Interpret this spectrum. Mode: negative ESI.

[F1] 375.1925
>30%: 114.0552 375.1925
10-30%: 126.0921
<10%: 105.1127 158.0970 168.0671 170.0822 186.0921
[M-H]- of C20H28N2O5; probably Enalapril, CCOC(=O)C(CCc1ccccc1)NC(C)C(=O)N1CCCC1C(=O)O or a near isomer. Likely class: Carboxylic acids and derivatives. (p = 0.83).
Ranked candidates for C20H28N2O5 [M-H]-: Enalapril, CCOC(=O)C(CCc1ccccc1)NC(C)C(=O)N1CCCC1C(=O)O: 83%; CCOC(C=O)(CCc1ccccc1)NC(C)C(=O)N1CCCC1C(=O)O: 6%; something else: 11%
